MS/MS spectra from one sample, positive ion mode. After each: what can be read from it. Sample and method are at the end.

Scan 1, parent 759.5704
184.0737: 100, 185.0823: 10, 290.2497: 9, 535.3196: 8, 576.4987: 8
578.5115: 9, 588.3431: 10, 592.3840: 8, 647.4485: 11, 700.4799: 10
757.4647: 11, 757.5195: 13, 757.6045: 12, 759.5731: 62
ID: A weak lead: PC 34:2, C42H80NO8P, [M+H]+. What was isolated is the M+1 isotope of that ion. Estimated probability 0.69. It comes off at 609 s.

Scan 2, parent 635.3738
205.0868: 10 (C12H13O3+), 233.0765: 14, 251.0912: 13, 269.1017: 12, 291.0813: 9
403.2108: 22 (C21H32NaO6+), 460.2711: 14, 463.2300: 29 (C23H36NaO8+), 515.3335: 19, 523.2516: 10 (C25H40NaO10+)
575.3538: 20 (C31H52NaO8+ (loss of C2H4O2)), 632.4124: 36, 633.4138: 18, 635.3754: 100 (C33H56NaO10+ precursor)
ID: Ion C33H56NaO10+, likely [M+Na]+ of C33H56O10; structure open. Estimated probability 0.78. It comes off at 578 s.

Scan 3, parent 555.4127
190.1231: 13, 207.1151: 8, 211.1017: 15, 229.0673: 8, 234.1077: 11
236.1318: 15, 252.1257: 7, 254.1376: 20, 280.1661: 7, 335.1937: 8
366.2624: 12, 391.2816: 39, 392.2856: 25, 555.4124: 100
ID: No confident formula. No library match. It comes off at 624 s.

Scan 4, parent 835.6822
124.9979: 3, 168.0764: 4, 178.0747: 4, 184.0725: 100 (C5H15NO4P+), 185.0732: 13
186.0794: 6, 290.1761: 4, 313.0860: 4, 521.3480: 4, 651.5356: 4
820.5431: 4, 832.5157: 4, 835.6896: 20 (C46H96N2O8P+ precursor)
ID: Ion C46H96N2O8P+, likely [M+H]+ of C46H95N2O8P; structure open. A better scan would help confirm this. Estimated probability 0.74. It comes off at 583 s.

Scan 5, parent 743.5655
124.9996: 8, 154.0582: 6, 168.0801: 7, 184.0740: 100 (C5H15NO4P+), 185.0746: 9
185.1013: 7, 244.1665: 7, 273.1897: 7, 323.1117: 7, 477.3134: 7 (C23H46N2O6P+)
510.3165: 7, 563.3687: 6, 740.5682: 6, 743.5665: 37 (C41H80N2O7P+ precursor)
ID: A weak lead: SM 36:3;O3, C41H79N2O7P, [M+H]+. A better scan would help confirm this. Estimated probability 0.67. It comes off at 618 s.

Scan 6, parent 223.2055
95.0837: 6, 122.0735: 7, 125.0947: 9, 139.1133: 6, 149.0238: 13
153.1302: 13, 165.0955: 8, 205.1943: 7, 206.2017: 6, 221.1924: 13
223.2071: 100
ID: Ion formula C15H27O+; adduct and structure open. It comes off at 576 s.

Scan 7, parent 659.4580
223.1447: 6, 269.1484: 11, 305.1444: 6, 333.1432: 11, 334.1306: 11 (C17H20NO6+)
357.2523: 8, 417.2733: 14, 418.2683: 8, 487.3181: 8 (C26H44N2NaO5+), 529.3216: 5 (C28H46N2NaO6+)
547.3339: 13 (C28H48N2NaO7+), 599.4421: 6, 600.4418: 5, 659.4602: 100 (C36H64N2NaO7+ precursor)
ID: Ion C36H64N2NaO7+, likely [M+Na]+ of C36H64N2O7; structure open. A better scan would help confirm this. Estimated probability 0.85. It comes off at 621 s.

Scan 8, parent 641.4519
189.1297: 16, 216.1395: 22 (C14H18NO+), 234.1472: 44 (C12H21NNaO2+), 262.1439: 25, 278.1397: 14 (C15H20NO4+)
280.1531: 81, 281.1579: 14, 298.1662: 23 (C15H24NO5+), 340.1743: 19, 474.2829: 22
477.3185: 45, 586.4038: 46, 639.4312: 18, 641.4520: 100 (C36H62N2NaO6+ precursor)
ID: Ion formula probably C36H62N2NaO6+. This ion alone may not settle the call. Estimated probability 0.71. It comes off at 618 s.

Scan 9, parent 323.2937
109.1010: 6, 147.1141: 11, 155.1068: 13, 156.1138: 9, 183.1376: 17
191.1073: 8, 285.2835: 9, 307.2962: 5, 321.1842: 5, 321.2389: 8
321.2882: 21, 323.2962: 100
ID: Ion formula probably C21H39O2+. A better scan would help confirm this. It comes off at 622 s.

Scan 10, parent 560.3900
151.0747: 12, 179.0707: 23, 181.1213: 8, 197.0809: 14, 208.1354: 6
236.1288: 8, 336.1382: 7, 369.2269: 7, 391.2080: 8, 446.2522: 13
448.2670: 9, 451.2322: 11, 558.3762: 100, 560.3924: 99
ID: Ion formula probably C31H55NNaO6+. It comes off at 615 s.

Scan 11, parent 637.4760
223.1467: 52, 251.1395: 64 (C13H19N2O3+), 269.1494: 67 (C13H21N2O4+), 270.1503: 38 (C17H20NO2+), 311.1649: 65 (C20H23O3+)
335.1962: 33 (C18H27N2O4+), 363.2645: 52 (C21H35N2O3+), 381.2714: 53, 423.2865: 89 (C23H39N2O5+), 441.2906: 38
477.3195: 79 (C28H45O6+), 577.4567: 100 (C34H61N2O5+ (loss of C2H4O2)), 578.4553: 56, 637.4767: 94 (C36H65N2O7+ precursor)
ID: Ion C36H65N2O7+, likely [M+H]+ of C36H64N2O7; structure open. This ion alone may not settle the call. Estimated probability 0.85. It comes off at 621 s.

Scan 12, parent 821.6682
168.0765: 7, 184.0740: 100 (C5H15NO4P+), 185.0773: 9, 186.0835: 6, 276.2406: 4
285.1333: 4, 551.3528: 4, 633.5970: 4 (C38H82O4P+), 639.5431: 5 (C34H76N2O6P+), 652.3564: 4
818.5226: 5, 818.5774: 10, 819.5944: 4, 821.6730: 16 (C45H94N2O8P+ precursor)
ID: Ion C45H94N2O8P+, likely [M+H]+ of C45H93N2O8P; structure open. Likely class: Glycerophospholipids. A better scan would help confirm this. Estimated probability 0.77. It comes off at 596 s.

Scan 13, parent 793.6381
125.0011: 5 (C2H6O4P+), 168.0776: 4, 184.0744: 100 (C5H15NO4P+), 185.0739: 7, 327.2484: 4
374.2250: 4, 486.3539: 16 (C23H53NO7P+), 487.3525: 5 (C22H52N2O7P+), 611.5253: 5, 778.5383: 3
790.5757: 5, 790.6271: 4, 791.4758: 5, 793.6403: 29 (C43H90N2O8P+ precursor)
ID: Ion C43H90N2O8P+, likely [M+NH4]+ of C43H86NO8P; structure open. Likely class: Glycerophospholipids. A better scan would help confirm this. Estimated probability 0.85. It comes off at 631 s.

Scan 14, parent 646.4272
205.0884: 11, 216.1409: 7, 223.0966: 25 (C12H15O4+), 244.1340: 6 (C15H18NO2+), 262.1465: 12 (C15H20NO3+)
280.1570: 7 (C15H22NO4+), 414.2645: 6 (C23H37NNaO4+), 472.2630: 6, 474.2813: 17 (C25H41NNaO6+), 526.3918: 5
586.4086: 15 (C33H57NNaO6+ (loss of C2H4O2)), 587.4103: 7, 644.4130: 33, 646.4294: 100 (C35H61NNaO8+ precursor)
ID: Ion formula probably C35H61NNaO8+. A better scan would help confirm this. Estimated probability 0.75. It comes off at 617 s.

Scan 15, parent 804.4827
57.8969: 6, 184.0733: 100 (C5H15NO4P+), 360.1832: 8 (C20H26NO5+), 365.2088: 6, 491.3228: 7
665.5273: 7, 675.3458: 7, 742.4281: 6, 743.4712: 11, 800.5214: 6
802.4691: 12, 802.5673: 8, 802.6439: 11, 804.4818: 37 (C44H71NO10P+ precursor)
ID: Ion formula probably C44H71NO10P+. Estimated probability 0.58. It comes off at 579 s.

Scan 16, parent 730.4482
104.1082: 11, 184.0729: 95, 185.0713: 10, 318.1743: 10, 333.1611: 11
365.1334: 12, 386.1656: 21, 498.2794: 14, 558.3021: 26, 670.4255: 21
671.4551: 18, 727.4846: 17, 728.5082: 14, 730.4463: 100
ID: Neutral losses: C2H4O2 to 670.4255. Low-mass fragments fit 104.1082 C5H14NO+. No confident formula. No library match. It comes off at 591 s.

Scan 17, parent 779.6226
93.0717: 4, 98.9841: 4, 184.0741: 100 (C5H15NO4P+), 185.0752: 6, 196.0787: 6
359.2567: 7, 361.2780: 5, 368.2593: 4, 384.2251: 4, 480.2216: 4
500.2759: 8, 777.4912: 4, 777.5902: 5, 779.6208: 38 (C42H88N2O8P+ precursor)
ID: A weak lead: PC 34:0, C42H84NO8P, [M+NH4]+. Estimated probability 0.58. It comes off at 590 s.

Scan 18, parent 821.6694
124.9963: 6, 168.0780: 9 (C5H15NO3P+), 184.0736: 100 (C5H15NO4P+), 185.0803: 5 (C9H13O4+), 549.3393: 4
550.3306: 5, 656.6321: 5, 818.5258: 7, 818.5815: 5, 819.4722: 4
819.5328: 5, 819.6129: 8, 819.6558: 5, 821.6642: 25
ID: Ion formula C45H94N2O8P+; adduct and structure open. A better scan would help confirm this. Estimated probability 0.97. It comes off at 599 s.

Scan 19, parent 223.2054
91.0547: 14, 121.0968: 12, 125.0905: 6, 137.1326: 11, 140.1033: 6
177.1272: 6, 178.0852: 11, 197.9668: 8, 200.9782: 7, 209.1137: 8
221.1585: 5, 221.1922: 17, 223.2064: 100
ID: Ion C15H27O+, likely [M+H]+ of C15H26O; structure open. It comes off at 577 s.

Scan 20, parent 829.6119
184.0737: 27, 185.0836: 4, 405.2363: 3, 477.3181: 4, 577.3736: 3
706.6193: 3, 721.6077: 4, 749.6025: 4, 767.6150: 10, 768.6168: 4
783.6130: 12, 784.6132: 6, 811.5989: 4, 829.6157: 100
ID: Neutral losses: H2O to 811.5989, CH2O2 to 783.6130. No confident formula. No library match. It comes off at 621 s.

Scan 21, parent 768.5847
168.0773: 9, 184.0745: 100 (C5H15NO4P+), 219.1046: 5, 275.0916: 7, 283.1160: 11
361.2699: 5, 624.5104: 5 (C37H71NO4P+), 708.4650: 4, 765.4652: 7, 765.5003: 8
765.5459: 21, 766.4768: 8, 766.5498: 21, 768.5892: 20 (C44H83NO7P+ precursor)
ID: Ion formula probably C44H83NO7P+. Estimated probability 0.54. It comes off at 641 s.

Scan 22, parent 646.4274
216.1390: 7 (C14H18NO+), 223.0978: 8 (C12H15O4+), 234.1495: 13 (C14H20NO2+), 244.1349: 6 (C15H18NO2+), 262.1445: 9 (C15H20NO3+)
280.1545: 15, 414.2609: 8 (C23H37NNaO4+), 474.2833: 22 (C25H41NNaO6+), 475.2850: 5, 526.3879: 9
586.4055: 22 (C33H57NNaO6+ (loss of C2H4O2)), 587.4099: 8, 644.4131: 14, 646.4301: 100 (C35H61NNaO8+ precursor)
ID: Ion formula probably C35H61NNaO8+. Estimated probability 0.69. It comes off at 618 s.

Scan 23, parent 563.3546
133.0653: 5 (C9H9O+), 151.0764: 21 (C9H11O2+), 179.0715: 29 (C10H11O3+), 180.0725: 4, 197.0826: 18 (C10H13O4+)
236.1273: 4, 279.0842: 5 (C12H16NaO6+), 391.2083: 8 (C20H32NaO6+), 448.2672: 5, 451.2303: 5 (C22H36NaO8+)
503.3328: 5 (C28H48NaO6+ (loss of C2H4O2)), 560.3921: 30, 561.3945: 20, 563.3555: 100 (C30H52NaO8+ precursor)
ID: Ion formula probably C30H52NaO8+. Estimated probability 0.63. It comes off at 613 s.

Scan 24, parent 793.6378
125.0006: 4, 168.0780: 4, 184.0739: 100 (C5H15NO4P+), 185.0771: 9, 425.2668: 3
612.5342: 4, 778.5337: 3, 779.5425: 5, 790.5682: 5, 790.6099: 7
791.5579: 4, 791.6247: 4, 793.6426: 28 (C43H90N2O8P+ precursor)
ID: Ion C43H90N2O8P+, likely [M+NH4]+ of C43H86NO8P; structure open. Likely class: Glycerophospholipids. Estimated probability 0.84. It comes off at 629 s.

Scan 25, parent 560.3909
163.1122: 4 (C11H15O+), 190.1224: 5 (C12H16NO+), 197.0833: 7, 208.1352: 5 (C12H18NO2+), 236.1279: 7
254.1394: 6 (C13H20NO4+), 276.1215: 4, 305.1722: 6 (C16H26NaO4+), 388.2460: 13 (C21H35NNaO4+), 448.2665: 5 (C23H39NNaO6+)
500.3708: 9 (C29H51NNaO4+ (loss of C2H4O2)), 501.3727: 4, 558.3748: 18, 560.3926: 100 (C31H55NNaO6+ precursor)
ID: Ion C31H55NNaO6+, likely [M+Na]+ of C31H55NO6; structure open. Estimated probability 0.82. It comes off at 619 s.

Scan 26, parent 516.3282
174.1284: 2 (C12H16N+), 193.1239: 3 (C12H17O2+), 202.1238: 10 (C13H16NO+), 203.1254: 2, 205.1269: 2
220.1357: 4, 230.1170: 3, 248.1294: 8 (C14H18NO3+), 249.1333: 2, 266.1397: 4 (C14H20NO4+)
344.1822: 4 (C18H27NNaO4+), 404.2059: 4 (C20H31NNaO6+), 456.3070: 4 (C26H43NNaO4+ (loss of C2H4O2)), 516.3301: 100 (C28H47NNaO6+ precursor)
ID: Ion C28H47NNaO6+, likely [M+Na]+ of C28H47NO6; structure open. A better scan would help confirm this. Estimated probability 0.80. It comes off at 574 s.

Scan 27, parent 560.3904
133.0630: 7 (C7H10NaO+), 151.0761: 15 (C9H11O2+), 179.0697: 33, 181.1205: 10 (C9H18NaO2+), 197.0814: 30 (C10H13O4+)
208.1323: 4, 257.1025: 6 (C12H17O6+), 336.1393: 8, 369.2287: 5 (C20H33O6+), 391.2083: 9 (C20H32NaO6+)
448.2657: 5 (C23H39NNaO6+), 451.2337: 5, 558.3741: 27, 560.3924: 100 (C31H55NNaO6+ precursor)
ID: Ion formula probably C31H55NNaO6+. Estimated probability 0.59. It comes off at 612 s.

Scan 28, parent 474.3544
125.0597: 1 (C7H9O2+), 135.0419: 1, 137.0605: 1 (C8H9O2+), 153.0545: 3 (C8H9O3+), 171.0669: 4 (C8H11O4+)
232.0889: 1, 250.1091: 2 (C13H16NO4+), 283.1911: 1 (C16H27O4+), 362.2314: 3 (C21H32NO4+), 363.2299: 1
364.2512: 1 (C21H34NO4+), 365.1956: 1, 472.3402: 2, 474.3565: 100 (C29H48NO4+ precursor)
ID: Ion formula probably C29H48NO4+. A better scan would help confirm this. Estimated probability 0.71. It comes off at 623 s.

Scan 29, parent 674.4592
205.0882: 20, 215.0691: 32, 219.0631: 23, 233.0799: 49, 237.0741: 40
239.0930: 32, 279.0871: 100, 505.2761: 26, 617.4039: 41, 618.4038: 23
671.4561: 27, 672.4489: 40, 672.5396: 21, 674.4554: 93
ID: Tentative formulas, best first: C37H65NNaO8+ (91% of fragment height). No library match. It comes off at 641 s.

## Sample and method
Species: Tunicata
MS platform: Bruker Maxis qTOF
Preparation in this study: Tunicate extracts analysed on a Bruker Maxis qTOF mass spectrometer.
Study design: Extracts of South African tunicates were profiled by LC-MS/MS for molecular networking. The runs are individual collected specimens with no designed comparison.
Run details: setting: South Africa marine collection; method: Bruker Maxis qTOF; material: tunicate extract
Data set: South African Tunicate Collection
Repository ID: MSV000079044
